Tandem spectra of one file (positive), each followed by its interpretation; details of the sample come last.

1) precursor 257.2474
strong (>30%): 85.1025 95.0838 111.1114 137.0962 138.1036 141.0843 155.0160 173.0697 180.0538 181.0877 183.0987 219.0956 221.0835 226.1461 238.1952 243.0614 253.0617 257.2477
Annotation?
Ion formula probably C16H33O2+. Much of the strong signal is not assigned to this ion. Retention time: 0.9 min.

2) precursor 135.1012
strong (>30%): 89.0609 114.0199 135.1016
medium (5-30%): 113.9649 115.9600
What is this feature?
Ion formula probably C6H15O3+. Retention time: 1.0 min.
Peaks:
- 135.1016 = C6H15O3+ (precursor)
- 89.0609 = C4H9O2+ (loss of C2H6O)
Chance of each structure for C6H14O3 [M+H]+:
- 2-(2-Ethoxyethoxy)ethanol, CCOCCOCCO (0.25)
- other (0.75)

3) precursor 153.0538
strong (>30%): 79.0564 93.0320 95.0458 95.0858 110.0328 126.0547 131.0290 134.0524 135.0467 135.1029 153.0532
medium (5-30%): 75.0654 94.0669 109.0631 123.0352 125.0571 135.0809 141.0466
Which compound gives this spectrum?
Ion formula probably C8H9O3+. A better scan would help confirm this. Much of the strong signal is not assigned to this ion. Retention time: 1.0 min.

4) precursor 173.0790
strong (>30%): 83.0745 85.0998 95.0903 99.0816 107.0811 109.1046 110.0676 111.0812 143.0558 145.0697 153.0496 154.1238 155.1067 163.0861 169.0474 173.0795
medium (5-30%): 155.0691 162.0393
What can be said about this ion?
Ion formula probably C6H14NaO4+. The call may need more than this one scan. Much of the strong signal is not assigned to this ion. Retention time: 1.0 min.

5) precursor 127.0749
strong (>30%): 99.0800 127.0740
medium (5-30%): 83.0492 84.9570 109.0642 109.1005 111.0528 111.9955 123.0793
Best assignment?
Ion formula probably C7H11O2+. Retention time: 1.0 min.

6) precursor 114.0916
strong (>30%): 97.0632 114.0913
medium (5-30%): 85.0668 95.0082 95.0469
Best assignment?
Ion formula probably C6H12NO+. Retention time: 0.8 min.

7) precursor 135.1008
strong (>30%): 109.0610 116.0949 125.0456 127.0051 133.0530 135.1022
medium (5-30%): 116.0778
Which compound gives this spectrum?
Ion formula probably C6H15O3+. A better scan would help confirm this. Much of the strong signal is not assigned to this ion. Retention time: 1.0 min.

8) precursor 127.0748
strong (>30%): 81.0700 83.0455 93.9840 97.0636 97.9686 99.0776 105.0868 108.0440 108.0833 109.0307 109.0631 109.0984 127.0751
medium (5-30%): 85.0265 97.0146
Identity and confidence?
Ion C7H11O2+, likely [M+H]+ of C7H10O2; structure open. Retention time: 0.9 min.

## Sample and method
Source given for the study: environmental samples
MS platform: maXis
Study design: MS/MS data were collected from surfaces inside houses along a gradient of urbanization in the Amazon. Samples are from walls and floors in kitchens, bedrooms and living rooms of villages.
Run details: setting: houses along an urbanization gradient, Amazon; material: house surface swab
Study: Amazon urbanization - housing analysis
Repository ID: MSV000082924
